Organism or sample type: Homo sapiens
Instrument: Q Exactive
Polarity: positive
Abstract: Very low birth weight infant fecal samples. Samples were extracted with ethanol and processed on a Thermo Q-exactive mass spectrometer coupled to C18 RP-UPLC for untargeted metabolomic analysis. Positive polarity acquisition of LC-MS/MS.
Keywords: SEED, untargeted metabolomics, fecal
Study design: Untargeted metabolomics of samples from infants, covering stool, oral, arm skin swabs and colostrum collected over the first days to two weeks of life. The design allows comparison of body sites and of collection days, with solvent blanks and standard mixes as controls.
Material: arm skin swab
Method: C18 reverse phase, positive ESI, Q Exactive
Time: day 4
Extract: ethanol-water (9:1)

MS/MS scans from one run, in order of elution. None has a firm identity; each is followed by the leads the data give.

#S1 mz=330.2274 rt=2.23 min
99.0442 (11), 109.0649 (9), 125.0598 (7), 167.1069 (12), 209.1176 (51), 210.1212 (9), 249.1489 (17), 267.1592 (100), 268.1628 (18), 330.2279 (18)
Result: Assigned ions: 267.1592 C15H23O4+, 249.1489 C15H21O3+, 167.1069 C10H15O2+. Ion C17H32NO5+, likely [M+NH4]+ of C17H28O5; structure open.
Chance of each structure for C17H28O5 [M+NH4]+: 23% Arteether, CCOC1OC2OC3(C)CCC4C(C)CCC(C1C)C24OO3 | 77% something else

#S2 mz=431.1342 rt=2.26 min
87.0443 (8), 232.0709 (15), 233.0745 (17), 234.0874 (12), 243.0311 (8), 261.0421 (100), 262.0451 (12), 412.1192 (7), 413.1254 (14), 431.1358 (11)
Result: Candidate ion formulas, none certain: C23H19N4O5+ (83% of fragment height). Losses from the precursor: H2O to 413.1254. Fragments with one fitting formula: 87.0443 C4H7O2+.

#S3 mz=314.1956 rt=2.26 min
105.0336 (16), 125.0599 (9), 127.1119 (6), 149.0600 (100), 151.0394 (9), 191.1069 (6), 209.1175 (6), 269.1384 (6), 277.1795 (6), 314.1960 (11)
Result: Fragment formulas: 151.0394 C8H7O3+, 149.0600 C9H9O2+, 105.0336 C7H5O+. Tentative composition C16H28NO5+.

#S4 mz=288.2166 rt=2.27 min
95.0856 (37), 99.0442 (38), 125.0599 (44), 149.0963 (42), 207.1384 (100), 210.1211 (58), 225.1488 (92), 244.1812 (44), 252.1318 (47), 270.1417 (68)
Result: Tentative composition C15H30NO4+. This scan alone may not settle the call.

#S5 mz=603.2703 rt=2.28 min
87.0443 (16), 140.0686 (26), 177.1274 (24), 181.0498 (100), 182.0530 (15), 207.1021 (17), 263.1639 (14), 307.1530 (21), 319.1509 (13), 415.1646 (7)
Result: Fragments with one fitting formula: 87.0443 C4H7O2+.

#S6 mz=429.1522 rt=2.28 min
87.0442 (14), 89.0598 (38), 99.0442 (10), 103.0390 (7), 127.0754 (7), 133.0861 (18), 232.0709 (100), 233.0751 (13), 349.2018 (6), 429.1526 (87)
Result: Peaks explained: 133.0861 C6H13O3+, 99.0442 C5H7O2+, 89.0598 C4H9O2+, 87.0442 C4H7O2+. Ion C21H26NaO8+, likely [M+Na]+ of C21H26O8; structure open.
Chance of each structure for C21H26O8 [M+Na]+: 47% COc1cc(C(O)C(CO)Oc2c(OC)cc(C=CCO)cc2OC)ccc1O | 53% something else

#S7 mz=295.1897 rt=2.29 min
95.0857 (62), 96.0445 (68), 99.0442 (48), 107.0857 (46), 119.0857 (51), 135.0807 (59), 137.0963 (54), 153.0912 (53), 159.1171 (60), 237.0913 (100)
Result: Fragments: 159.1171 C12H15+, 135.0807 C9H11O+, 95.0857 C7H11+. Ion C17H27O4+, likely [M+H]+ of C17H26O4; structure open.

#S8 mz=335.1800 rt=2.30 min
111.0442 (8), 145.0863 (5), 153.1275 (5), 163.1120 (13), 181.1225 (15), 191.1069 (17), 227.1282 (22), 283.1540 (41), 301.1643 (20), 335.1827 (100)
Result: Fragments with one fitting formula: 145.0863 C7H13O3+.

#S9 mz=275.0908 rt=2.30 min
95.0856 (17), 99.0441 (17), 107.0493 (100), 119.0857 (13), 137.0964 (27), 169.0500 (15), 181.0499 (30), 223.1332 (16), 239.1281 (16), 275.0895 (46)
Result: Candidate ion formulas, none certain: C15H15O5+ (69% of fragment height). If right, neutral C15H14O5, [M+H]+. Fragments with one fitting formula: 119.0857 C9H11+, 95.0856 C7H11+.

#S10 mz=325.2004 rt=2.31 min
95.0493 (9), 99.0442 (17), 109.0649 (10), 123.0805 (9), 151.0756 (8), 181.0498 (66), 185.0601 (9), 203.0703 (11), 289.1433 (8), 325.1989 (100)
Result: Candidate ion formulas, none certain: C18H29O5+ (76% of fragment height). Assuming C18H29O5+: peaks explained: 181.0498 C9H9O4+, 109.0649 C7H9O+, 99.0442 C5H7O2+.

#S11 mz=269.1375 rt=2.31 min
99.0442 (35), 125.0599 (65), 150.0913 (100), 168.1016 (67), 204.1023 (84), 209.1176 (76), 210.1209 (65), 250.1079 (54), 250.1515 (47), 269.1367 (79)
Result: Losses from the precursor: C2H4O2 to 209.1176.

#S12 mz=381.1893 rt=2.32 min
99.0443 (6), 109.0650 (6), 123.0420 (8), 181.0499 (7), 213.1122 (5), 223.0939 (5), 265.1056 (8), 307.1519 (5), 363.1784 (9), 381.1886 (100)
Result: Ion C18H30NaO7+, likely [M+Na]+ of C18H30O7; structure open.

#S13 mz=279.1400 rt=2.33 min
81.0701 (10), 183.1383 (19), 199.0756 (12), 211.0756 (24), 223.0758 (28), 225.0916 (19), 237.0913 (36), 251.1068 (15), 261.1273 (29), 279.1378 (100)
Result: Peaks explained: 261.1273 C19H17O+, 251.1068 C17H15O2+, 237.0913 C16H13O2+, 225.0916 C15H13O2+, 223.0758 C15H11O2+, 211.0756 C14H11O2+. Ion C19H19O2+, likely [M+H]+ of C19H18O2; structure open.
Chance of each structure for C19H18O2 [M+H]+: 24% Oc1ccc2cc1-c1cc(ccc1O)CCC=CC=CC2 | 76% something else

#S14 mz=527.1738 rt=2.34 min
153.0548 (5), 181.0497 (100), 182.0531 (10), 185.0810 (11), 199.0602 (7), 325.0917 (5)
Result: [M+H]+ of C24H30O13; a weak lead is COc1cc(C(=O)OCC2OC(Oc3cc(OC)c(OC)c(OC)c3)C(O)C(O)C2O)cc(OC)c1O or something close to it. Likely class: Tannins.
Chance of each structure for C24H30O13 [M+H]+: 12% COc1cc(C(=O)OCC2OC(Oc3cc(OC)c(OC)c(OC)c3)C(O)C(O)C2O)cc(OC)c1O | 4% COc1cc(OC)c(OC2OC(COC(=O)c3cc(OC)c(O)c(OC)c3)C(O)C(O)C2O)c(OC)c1 (in silico) | 84% something else

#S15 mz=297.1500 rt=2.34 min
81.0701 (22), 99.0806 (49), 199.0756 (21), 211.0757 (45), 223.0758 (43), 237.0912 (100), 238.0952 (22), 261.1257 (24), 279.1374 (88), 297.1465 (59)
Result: Candidate ion formulas, none certain: C19H21O3+ (86% of fragment height). Assuming C19H21O3+: peaks explained: 279.1374 C19H19O2+, 237.0912 C16H13O2+.

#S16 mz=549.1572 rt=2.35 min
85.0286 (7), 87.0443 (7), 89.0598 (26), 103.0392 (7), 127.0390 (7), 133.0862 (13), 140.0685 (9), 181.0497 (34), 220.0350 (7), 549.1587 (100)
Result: [M+Na]+ of C24H30O13; a weak lead is COc1cc(C(=O)OCC2OC(Oc3cc(OC)c(OC)c(OC)c3)C(O)C(O)C2O)cc(OC)c1O or something close to it. Likely class: Tannins. This scan alone may not settle the call.

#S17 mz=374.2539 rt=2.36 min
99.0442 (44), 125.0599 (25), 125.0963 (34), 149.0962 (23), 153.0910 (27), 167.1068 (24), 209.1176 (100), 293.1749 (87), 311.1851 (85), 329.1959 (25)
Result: Assigned ions: 311.1851 C17H27O5+, 293.1749 C17H25O4+, 153.0910 C9H13O2+, 125.0963 C8H13O+, 125.0599 C7H9O2+, 99.0442 C5H7O2+. Ion C19H36NO6+, likely [M+NH4]+ of C19H32O6; structure open.

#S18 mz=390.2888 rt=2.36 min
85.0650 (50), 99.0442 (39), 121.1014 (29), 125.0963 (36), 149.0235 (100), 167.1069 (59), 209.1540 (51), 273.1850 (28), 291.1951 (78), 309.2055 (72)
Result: Fragments with one fitting formula: 121.1014 C9H13+.

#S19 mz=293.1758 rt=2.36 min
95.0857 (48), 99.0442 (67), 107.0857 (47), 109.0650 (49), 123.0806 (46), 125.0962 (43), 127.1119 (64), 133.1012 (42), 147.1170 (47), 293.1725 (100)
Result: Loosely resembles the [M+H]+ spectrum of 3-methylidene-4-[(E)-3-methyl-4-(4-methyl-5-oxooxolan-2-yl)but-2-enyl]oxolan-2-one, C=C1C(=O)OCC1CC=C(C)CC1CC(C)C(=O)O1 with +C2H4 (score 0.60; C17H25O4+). Candidate ion formulas, none certain: C17H25O4+ (100% of fragment height). If right, neutral C17H24O4, [M+H]+. Assuming C17H25O4+: fragment formulas: 127.1119 C8H15O+, 109.0650 C7H9O+, 99.0442 C5H7O2+, 95.0857 C7H11+. Losses from the precursor: C6H10O4 to 147.1170.

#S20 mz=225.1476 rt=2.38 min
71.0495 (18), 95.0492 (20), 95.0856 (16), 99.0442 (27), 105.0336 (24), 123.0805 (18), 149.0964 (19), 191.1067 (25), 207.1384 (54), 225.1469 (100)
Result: Fragments with one fitting formula: 95.0856 C7H11+, 71.0495 C4H7O+.

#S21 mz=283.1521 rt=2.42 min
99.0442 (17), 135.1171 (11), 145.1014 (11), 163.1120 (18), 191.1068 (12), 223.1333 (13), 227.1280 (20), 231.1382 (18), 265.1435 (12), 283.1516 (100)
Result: Fragments with one fitting formula: 145.1014 C11H13+.

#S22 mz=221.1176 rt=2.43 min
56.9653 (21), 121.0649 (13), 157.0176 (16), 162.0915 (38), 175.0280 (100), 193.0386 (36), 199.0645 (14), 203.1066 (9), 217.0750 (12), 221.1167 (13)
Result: Main product ions: 203.1066 C13H15O2+, 121.0649 C8H9O+. The ion is C13H17O3+. Much of the strong signal is not assigned to this ion.

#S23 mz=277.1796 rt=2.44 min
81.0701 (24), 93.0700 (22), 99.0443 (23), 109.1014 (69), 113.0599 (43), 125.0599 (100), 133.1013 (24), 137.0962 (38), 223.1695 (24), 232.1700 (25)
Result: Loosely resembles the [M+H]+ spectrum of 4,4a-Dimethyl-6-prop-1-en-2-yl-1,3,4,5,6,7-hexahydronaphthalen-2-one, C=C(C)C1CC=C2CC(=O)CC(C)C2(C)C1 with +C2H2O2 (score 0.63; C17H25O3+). Candidate ion formulas, none certain: C17H25O3+ (87% of fragment height). Assuming C17H25O3+: assigned ions: 125.0599 C7H9O2+, 109.1014 C8H13+.

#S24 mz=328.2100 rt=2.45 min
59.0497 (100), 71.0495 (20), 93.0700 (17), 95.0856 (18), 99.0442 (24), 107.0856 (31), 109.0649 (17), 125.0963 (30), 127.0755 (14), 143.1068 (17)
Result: Tentative composition C17H30NO5+. Another ion of the same compound would help confirm this.

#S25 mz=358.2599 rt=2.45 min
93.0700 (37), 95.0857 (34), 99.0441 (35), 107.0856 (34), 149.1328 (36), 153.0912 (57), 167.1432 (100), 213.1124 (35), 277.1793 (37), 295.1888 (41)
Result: Main product ions: 167.1432 C11H19O+, 153.0912 C9H13O2+. Ion C19H36NO5+, likely [M+NH4]+ of C19H32O5; structure open.

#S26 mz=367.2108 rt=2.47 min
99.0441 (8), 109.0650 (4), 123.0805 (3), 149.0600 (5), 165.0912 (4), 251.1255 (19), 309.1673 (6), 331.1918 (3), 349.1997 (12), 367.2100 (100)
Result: Reads as magnesium adduct ion (MgC16H36O5Cl+).

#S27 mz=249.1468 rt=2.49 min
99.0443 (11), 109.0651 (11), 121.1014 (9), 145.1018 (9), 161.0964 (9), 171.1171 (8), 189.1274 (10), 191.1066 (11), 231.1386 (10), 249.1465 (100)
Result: Ion C13H22NaO3+, likely [M+Na]+ of C13H22O3; structure open. Another ion of the same compound would help confirm this.

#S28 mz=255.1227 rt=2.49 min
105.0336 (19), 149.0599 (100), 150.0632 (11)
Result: Fragment formulas: 149.0599 C9H9O2+, 105.0336 C7H5O+. [M+H]+ of C13H18O5, probably 2-[2-(2-hydroxyethoxy)ethoxy]ethyl benzoate, O=C(OCCOCCOCCO)c1ccccc1. Likely class: Benzene and substituted derivatives.
Chance of each structure for C13H18O5 [M+H]+: 79% 2-[2-(2-hydroxyethoxy)ethoxy]ethyl benzoate, O=C(OCCOCCOCCO)c1ccccc1 | 21% something else

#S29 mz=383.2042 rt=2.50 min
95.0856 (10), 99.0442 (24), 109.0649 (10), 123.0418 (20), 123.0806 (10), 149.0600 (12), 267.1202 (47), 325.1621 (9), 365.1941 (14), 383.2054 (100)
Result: Tentative composition C20H31O7+. This scan alone may not settle the call.

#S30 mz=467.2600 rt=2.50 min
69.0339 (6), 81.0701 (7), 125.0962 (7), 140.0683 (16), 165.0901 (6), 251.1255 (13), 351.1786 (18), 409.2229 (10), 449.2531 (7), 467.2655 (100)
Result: Fragments with one fitting formula: 81.0701 C6H9+, 69.0339 C4H5O+.

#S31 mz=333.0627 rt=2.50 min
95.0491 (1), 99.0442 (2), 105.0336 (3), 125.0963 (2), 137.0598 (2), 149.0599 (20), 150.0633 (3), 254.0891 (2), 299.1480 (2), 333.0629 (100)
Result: [M+Na]+ of C12H14N4O4S; best candidate, uncertain: Sulfadimethoxine, COc1cc(NS(=O)(=O)c2ccc(N)cc2)nc(OC)n1. This spectrum alone may not be enough to confirm it.
Chance of each structure for C12H14N4O4S [M+Na]+: 58% Sulfadimethoxine, COc1cc(NS(=O)(=O)c2ccc(N)cc2)nc(OC)n1 | 42% something else

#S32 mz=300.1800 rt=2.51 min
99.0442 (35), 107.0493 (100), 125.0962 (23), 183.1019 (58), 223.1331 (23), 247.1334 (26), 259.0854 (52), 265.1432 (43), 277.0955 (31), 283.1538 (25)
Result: Fragment formulas: 283.1538 C15H23O5+, 265.1432 C15H21O4+, 247.1334 C15H19O3+, 183.1019 C10H15O3+, 107.0493 C7H7O+, 99.0442 C5H7O2+. Ion C15H26NO5+, likely [M+NH4]+ of C15H22O5; structure open.

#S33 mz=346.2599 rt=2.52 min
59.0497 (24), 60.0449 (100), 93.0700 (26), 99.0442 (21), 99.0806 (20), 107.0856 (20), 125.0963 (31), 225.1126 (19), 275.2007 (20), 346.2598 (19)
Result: Tentative composition C18H36NO5+. This scan alone may not settle the call.

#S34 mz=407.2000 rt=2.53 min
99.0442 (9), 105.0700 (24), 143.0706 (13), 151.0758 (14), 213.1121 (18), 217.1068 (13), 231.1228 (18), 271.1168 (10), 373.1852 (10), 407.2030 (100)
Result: Fragments with one fitting formula: 143.0706 C7H11O3+, 105.0700 C8H9+.
